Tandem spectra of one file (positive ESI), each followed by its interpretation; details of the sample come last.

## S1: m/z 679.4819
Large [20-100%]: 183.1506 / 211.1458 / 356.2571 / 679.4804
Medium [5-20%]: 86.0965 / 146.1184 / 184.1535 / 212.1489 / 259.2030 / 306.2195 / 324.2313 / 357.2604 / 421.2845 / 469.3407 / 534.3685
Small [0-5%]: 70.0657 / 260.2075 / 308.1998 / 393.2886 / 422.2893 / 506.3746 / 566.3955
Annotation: Likely formula C35H62N6O7 ([M+H]+, ion C35H63N6O7+). (p = 0.77). Observed at 4.9 min.
Peak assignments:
- 679.4804 C35H63N6O7+ (precursor)
- 421.2845 C22H37N4O4+
- 306.2195 C17H28N3O2+
- 259.2030 C13H27N2O3+
- 211.1458 C11H19N2O2+
- 183.1506 C10H19N2O+
- 146.1184 C7H16NO2+
- 86.0965 C5H12N+
- 70.0657 C4H8N+

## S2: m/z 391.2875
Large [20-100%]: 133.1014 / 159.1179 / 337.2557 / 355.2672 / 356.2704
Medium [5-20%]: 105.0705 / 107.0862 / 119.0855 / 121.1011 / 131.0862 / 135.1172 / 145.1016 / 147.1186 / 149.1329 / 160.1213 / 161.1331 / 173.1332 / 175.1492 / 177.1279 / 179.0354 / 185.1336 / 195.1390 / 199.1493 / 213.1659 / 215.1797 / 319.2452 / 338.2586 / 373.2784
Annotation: Likely formula C24H38O4 ([M+H]+, ion C24H39O4+). Likely class: Steroids and steroid derivatives. (p = 0.80). Observed at 4.9 min.
Peak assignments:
- 337.2557 C24H33O+
- 215.1797 C16H23+
- 199.1493 C15H19+
- 195.1390 C12H19O2+
- 185.1336 C14H17+
- 179.0354 C9H7O4+
- 177.1279 C12H17O+
- 175.1492 C13H19+
- 173.1332 C13H17+
- 161.1331 C12H17+
- 159.1179 C12H15+
- 149.1329 C11H17+
- 145.1016 C11H13+
- 135.1172 C10H15+
- 133.1014 C10H13+
- 131.0862 C10H11+
- 121.1011 C9H13+
- 119.0855 C9H11+
- 107.0862 C8H11+
- 105.0705 C8H9+
Possible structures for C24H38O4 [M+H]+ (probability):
- 3beta,6beta-Dihydroxychol-4-en-24-oic Acid, CC(CCC(=O)O)C1CCC2C3CC(O)C4=CC(O)CCC4(C)C3CCC12C (6%)
- 3beta,7beta-Dihydroxychol-5-en-24-oic Acid, CC(CCC(=O)O)C1CCC2C3C(O)C=C4CC(O)CCC4(C)C3CCC12C (6%)
- not listed (88%)

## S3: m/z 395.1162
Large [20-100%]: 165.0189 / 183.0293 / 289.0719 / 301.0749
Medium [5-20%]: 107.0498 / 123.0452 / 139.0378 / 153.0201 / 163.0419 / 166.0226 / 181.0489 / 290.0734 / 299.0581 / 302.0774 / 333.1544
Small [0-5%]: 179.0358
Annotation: Tentatively O=C1CC(c2ccc(O)c(O)c2)Oc2cc(O)c(Cc3ccccc3O)c(O)c21 or a related isomer (C22H18O7, [M+H]+). Likely class: Diarylheptanoids. (p = 0.50). Observed at 5.1 min.
Peak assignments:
- 289.0719 C15H13O6+
- 183.0293 C8H7O5+
- 181.0489 C9H9O4+
- 165.0189 C8H5O4+
- 123.0452 C7H7O2+
- 107.0498 C7H7O+
Possible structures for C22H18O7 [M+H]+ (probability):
- O=C1CC(c2ccc(O)c(O)c2)Oc2cc(O)c(Cc3ccccc3O)c(O)c21 (38%)
- not listed (62%)

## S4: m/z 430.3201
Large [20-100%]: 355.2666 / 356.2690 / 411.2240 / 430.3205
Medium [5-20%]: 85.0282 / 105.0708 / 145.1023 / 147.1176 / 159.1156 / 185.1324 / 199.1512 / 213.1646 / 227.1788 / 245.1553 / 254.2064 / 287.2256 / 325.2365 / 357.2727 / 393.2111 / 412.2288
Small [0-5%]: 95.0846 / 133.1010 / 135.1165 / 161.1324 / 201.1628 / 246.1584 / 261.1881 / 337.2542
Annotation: Best ion formula, uncertain: C23H44NO6+. A better scan would help confirm this. Much of the strong signal is not assigned to this ion. Observed at 5.2 min.

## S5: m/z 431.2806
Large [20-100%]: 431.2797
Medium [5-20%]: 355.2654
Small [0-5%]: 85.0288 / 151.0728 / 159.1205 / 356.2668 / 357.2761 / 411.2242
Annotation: Likely cholic acid, CC(CCC(=O)O)C1CCC2C3C(O)CC4CC(O)CCC4(C)C3CC(O)C12C or a close isomer (C24H40O5, [M+Na]+). Likely class: Steroids and steroid derivatives. (p = 0.83). Observed at 5.2 min.
Peak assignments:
- 431.2797 C24H40NaO5+ (precursor)
- 357.2761 C22H38NaO2+
- 355.2654 C24H35O2+
- 151.0728 C7H12NaO2+
- 85.0288 C4H5O2+
Possible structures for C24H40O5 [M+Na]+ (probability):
- cholic acid, CC(CCC(=O)O)C1CCC2C3C(O)CC4CC(O)CCC4(C)C3CC(O)C12C (23%)
- 1,3,12-Trihydroxycholan-24-oic acid, CC(CCC(=O)O)C1CCC2C3CCC4CC(O)CC(O)C4(C)C3CC(O)C12C (12%)
- 3alpha,11beta,12beta-Trihydroxy-5beta-cholan-24-oic Acid, CC(CCC(=O)O)C1CCC2C3CCC4CC(O)CCC4(C)C3C(O)C(O)C12C (11%)
- CC(CCC(=O)O)C1CC(O)C2C3CCC4CC(O)CCC4(C)C3C(O)CC12C (9%)
- Cygnocholic acid, CC(CCC(=O)O)C1CC(O)C2C3C(O)CC4CC(O)CCC4(C)C3CCC12C (5%)
- not listed (40%)

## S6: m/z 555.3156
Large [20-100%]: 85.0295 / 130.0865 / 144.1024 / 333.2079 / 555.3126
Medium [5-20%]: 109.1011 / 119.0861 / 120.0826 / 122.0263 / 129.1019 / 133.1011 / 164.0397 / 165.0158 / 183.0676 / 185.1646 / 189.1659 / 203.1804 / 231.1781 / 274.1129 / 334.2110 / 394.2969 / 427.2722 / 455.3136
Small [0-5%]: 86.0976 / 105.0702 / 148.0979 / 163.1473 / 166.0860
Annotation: Low-mass fragments fit 148.0979 C6H14NO3+, 133.1011 C10H13+, 119.0861 C9H11+, 109.1011 C8H13+, 105.0702 C8H9+, 86.0976 C5H12N+, 85.0295 C4H5O2+. Observed at 5.3 min.

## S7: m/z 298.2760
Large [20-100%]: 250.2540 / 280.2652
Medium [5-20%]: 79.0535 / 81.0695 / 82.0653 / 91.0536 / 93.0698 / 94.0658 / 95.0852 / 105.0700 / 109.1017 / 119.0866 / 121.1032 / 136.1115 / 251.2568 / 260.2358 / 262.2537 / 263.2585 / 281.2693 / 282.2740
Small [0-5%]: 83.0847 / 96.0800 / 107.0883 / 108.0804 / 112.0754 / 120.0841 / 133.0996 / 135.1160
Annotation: A weak lead: SPB 18:2;O2, C18H35NO2, [M+H]+. (p = 0.57). Observed at 5.9 min.
Peak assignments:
- 280.2652 C18H34NO+
- 262.2537 C18H32N+
- 250.2540 C17H32N+
- 136.1115 C9H14N+
- 119.0866 C9H11+
- 112.0754 C6H10NO+
- 109.1017 C8H13+
- 105.0700 C8H9+
- 96.0800 C6H10N+
- 95.0852 C7H11+
- 94.0658 C6H8N+
- 93.0698 C7H9+
- 91.0536 C7H7+
- 82.0653 C5H8N+
- 81.0695 C6H9+
- 79.0535 C6H7+

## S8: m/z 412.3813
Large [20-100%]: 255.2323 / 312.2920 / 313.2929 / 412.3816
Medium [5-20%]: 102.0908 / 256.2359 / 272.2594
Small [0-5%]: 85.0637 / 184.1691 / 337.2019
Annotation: Likely formula C25H49NO3 ([M+H]+, ion C25H50NO3+). Likely class: Fatty Acyls. (p = 0.89). Observed at 6.7 min.
Peak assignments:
- 412.3816 C25H50NO3+ (precursor)
- 312.2920 C19H38NO2+
- 272.2594 C16H34NO2+
- 255.2323 C16H31O2+
- 102.0908 C5H12NO+
Possible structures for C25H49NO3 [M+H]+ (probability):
- CCCCCCCCCCCCCC(=O)OCCN1C(C)(C)CC(O)CC1(C)C (in silico) (18%)
- not listed (82%)

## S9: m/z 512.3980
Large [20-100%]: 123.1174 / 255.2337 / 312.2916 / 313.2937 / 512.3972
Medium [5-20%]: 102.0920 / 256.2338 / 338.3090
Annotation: Likely formula C29H53NO6 ([M+H]+, ion C29H54NO6+). (p = 0.75). Observed at 6.9 min.
Peak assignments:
- 512.3972 C29H54NO6+ (precursor)
- 312.2916 C19H38NO2+
- 255.2337 C16H31O2+
- 123.1174 C9H15+
- 102.0920 C5H12NO+
Possible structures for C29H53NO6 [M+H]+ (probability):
- CCCCCCCCCCCCCC(=O)OCCN1C(C)(C)CC(OC(=O)CCC(=O)O)CC1(C)C (in silico) (17%)
- not listed (83%)

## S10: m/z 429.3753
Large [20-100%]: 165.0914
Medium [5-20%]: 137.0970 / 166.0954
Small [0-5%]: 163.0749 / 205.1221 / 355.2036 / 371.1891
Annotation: Likely formula C29H48O2 ([M+H]+, ion C29H49O2+). Likely class: Prenol lipids. (p = 0.85). Observed at 7.4 min.
Peak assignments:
- 165.0914 C10H13O2+
- 163.0749 C10H11O2+
- 137.0970 C9H13O+
Possible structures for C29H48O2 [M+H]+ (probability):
- Cc1c(C)c2c(c(C)c1O)CCC(C)(C=CCC(C)CCCC(C)CCCC(C)C)O2 (19%)
- Cc1c(C)c2c(c(C)c1O)CCC(C)(CCCC(C)CCCC(C)CCC1CC1C)O2 (5%)
- C=C(C)C(CCC(C)CCCC(C)C)CCC1(C)CCc2c(C)c(O)c(C)c(C)c2O1 (4%)
- CCCCCCCCCCCCCC=CCC1(C)CCc2c(C)c(O)c(C)c(C)c2O1 (3%)
- not listed (69%)

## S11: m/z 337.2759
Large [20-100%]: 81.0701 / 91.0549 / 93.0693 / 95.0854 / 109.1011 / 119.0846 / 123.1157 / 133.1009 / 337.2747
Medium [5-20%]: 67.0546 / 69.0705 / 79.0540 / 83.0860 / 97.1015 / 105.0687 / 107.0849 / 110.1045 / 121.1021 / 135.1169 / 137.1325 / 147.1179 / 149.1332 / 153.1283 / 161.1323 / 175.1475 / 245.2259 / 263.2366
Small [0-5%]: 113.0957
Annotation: A weak lead: MG 18:2, C21H38O4, [M+H-H2O]+. (p = 0.58). Observed at 7.5 min.
Peak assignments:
- 337.2747 C21H37O3+ (precursor)
- 263.2366 C18H31O+
- 245.2259 C18H29+
- 175.1475 C13H19+
- 161.1323 C12H17+
- 153.1283 C10H17O+
- 149.1332 C11H17+
- 147.1179 C11H15+
- 137.1325 C10H17+
- 135.1169 C10H15+
- 133.1009 C10H13+
- 121.1021 C9H13+
- 113.0957 C7H13O+
- 109.1011 C8H13+
- 107.0849 C8H11+
- 97.1015 C7H13+
- 95.0854 C7H11+
- 93.0693 C7H9+
- 91.0549 C7H7+
- 83.0860 C6H11+
- 81.0701 C6H9+
- 79.0540 C6H7+
- 69.0705 C5H9+
- 67.0546 C5H7+

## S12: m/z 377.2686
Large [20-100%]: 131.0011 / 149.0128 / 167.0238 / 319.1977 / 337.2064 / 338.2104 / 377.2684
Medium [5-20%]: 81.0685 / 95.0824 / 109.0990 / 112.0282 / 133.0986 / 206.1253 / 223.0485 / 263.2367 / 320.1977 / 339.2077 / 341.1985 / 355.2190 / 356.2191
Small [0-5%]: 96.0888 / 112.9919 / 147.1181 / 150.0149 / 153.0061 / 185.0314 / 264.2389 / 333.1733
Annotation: Ion formula C21H38NaO4+; adduct and structure open. Another ion of the same compound would help confirm this. Much of the strong signal is not assigned to this ion. Observed at 7.6 min.

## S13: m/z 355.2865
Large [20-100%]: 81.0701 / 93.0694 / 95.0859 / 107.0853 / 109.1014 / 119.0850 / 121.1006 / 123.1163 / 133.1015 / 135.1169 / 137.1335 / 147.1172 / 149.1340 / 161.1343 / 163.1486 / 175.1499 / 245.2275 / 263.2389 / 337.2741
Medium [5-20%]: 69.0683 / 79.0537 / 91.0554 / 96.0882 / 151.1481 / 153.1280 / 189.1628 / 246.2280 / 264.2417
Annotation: Likely formula C21H38O4 ([M+H]+, ion C21H39O4+). (p = 0.94). Observed at 7.6 min.
Peak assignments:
- 337.2741 C21H37O3+
- 263.2389 C18H31O+
- 245.2275 C18H29+
- 163.1486 C12H19+
- 153.1280 C10H17O+
- 151.1481 C11H19+
- 147.1172 C11H15+
- 137.1335 C10H17+
- 135.1169 C10H15+
- 133.1015 C10H13+
- 123.1163 C9H15+
- 121.1006 C9H13+
- 119.0850 C9H11+
- 109.1014 C8H13+
- 107.0853 C8H11+
- 95.0859 C7H11+
- 93.0694 C7H9+
- 91.0554 C7H7+
- 81.0701 C6H9+
- 79.0537 C6H7+

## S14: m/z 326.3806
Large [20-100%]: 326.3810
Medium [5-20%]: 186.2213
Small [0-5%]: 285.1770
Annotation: Likely Didecyl-dimethylammonium, CCCCCCCCCC[N+](C)(C)CCCCCCCCCC or a close isomer (C22H48N, [M]+). A better scan would help confirm this. (p = 0.76). Observed at 7.7 min.
Peak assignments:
- 326.3810 C22H48N+ (precursor)
- 186.2213 C12H28N+
Possible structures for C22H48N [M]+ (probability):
- Didecyl-dimethylammonium, CCCCCCCCCC[N+](C)(C)CCCCCCCCCC (76%)
- not listed (24%)

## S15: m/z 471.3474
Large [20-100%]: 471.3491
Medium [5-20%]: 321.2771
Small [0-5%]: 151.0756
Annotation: Best ion formula, uncertain: C28H48NaO4+. A better scan would help confirm this. (p = 0.84). Observed at 7.8 min.
Peak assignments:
- 471.3491 C28H48NaO4+ (precursor)
- 321.2771 C19H38NaO2+
- 151.0756 C9H11O2+

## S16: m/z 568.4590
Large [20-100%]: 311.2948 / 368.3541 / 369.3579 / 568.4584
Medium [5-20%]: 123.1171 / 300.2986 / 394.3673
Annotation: Likely formula C33H61NO6 ([M+H]+, ion C33H62NO6+). (p = 0.84). Observed at 8.3 min.
Peak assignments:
- 568.4584 C33H62NO6+ (precursor)
- 394.3673 C25H48NO2+
- 368.3541 C23H46NO2+
- 311.2948 C20H39O2+
- 123.1171 C9H15+
Possible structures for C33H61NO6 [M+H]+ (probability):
- CCCCCCCCCCCCCCCCCC(=O)OCCN1C(C)(C)CC(OC(=O)CCC(=O)O)CC1(C)C (in silico) (21%)
- not listed (79%)

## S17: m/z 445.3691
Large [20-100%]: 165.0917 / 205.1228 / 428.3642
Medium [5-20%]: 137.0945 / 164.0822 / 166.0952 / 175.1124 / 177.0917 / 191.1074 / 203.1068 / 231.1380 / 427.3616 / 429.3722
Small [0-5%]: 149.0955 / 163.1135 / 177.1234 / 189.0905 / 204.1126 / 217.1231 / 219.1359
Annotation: Likely formula C29H48O3 ([M+H]+, ion C29H49O3+). Likely class: Prenol lipids. (p = 0.85). Observed at 9.0 min.
Peak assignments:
- 428.3642 C29H48O2+•
- 231.1380 C15H19O2+
- 205.1228 C13H17O2+
- 203.1068 C13H15O2+
- 191.1074 C12H15O2+
- 189.0905 C12H13O2+
- 177.0917 C11H13O2+
- 175.1124 C12H15O+
- 165.0917 C10H13O2+
Possible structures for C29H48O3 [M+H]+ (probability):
- Cc1c(C)c2c(c(C)c1O)CC(=O)C(C)(CCCC(C)CCCC(C)CCCC(C)C)O2 (17%)
- Cc1c(C)c2c(c(C)c1O)CCC(C)(CCCC(C)CCCC(C)CCCC1(C)CO1)O2 (in silico) (6%)
- not listed (77%)

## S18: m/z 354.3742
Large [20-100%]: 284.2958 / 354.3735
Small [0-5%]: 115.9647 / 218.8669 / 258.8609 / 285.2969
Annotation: Likely formula C23H47NO ([M+H]+, ion C23H48NO+). (p = 0.78). Observed at 9.6 min.
Peak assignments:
- 354.3735 C23H48NO+ (precursor)
- 284.2958 C18H38NO+
Possible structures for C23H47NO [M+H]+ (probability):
- amylamine-C18:0, CCCCCCCCCCCCCCCCCC(=O)NCCCCC (23%)
- N-pentan-3-yloctadecanamide, CCCCCCCCCCCCCCCCCC(=O)NC(CC)CC (6%)
- not listed (71%)

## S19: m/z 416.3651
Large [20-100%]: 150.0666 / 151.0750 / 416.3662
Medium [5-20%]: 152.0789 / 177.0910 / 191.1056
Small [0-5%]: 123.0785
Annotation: Formula candidates: C26H46N3O+ (80% of fragment height). Observed at 10.4 min.

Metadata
Sample origin: Mus musculus
Acquired on: impact
Sample: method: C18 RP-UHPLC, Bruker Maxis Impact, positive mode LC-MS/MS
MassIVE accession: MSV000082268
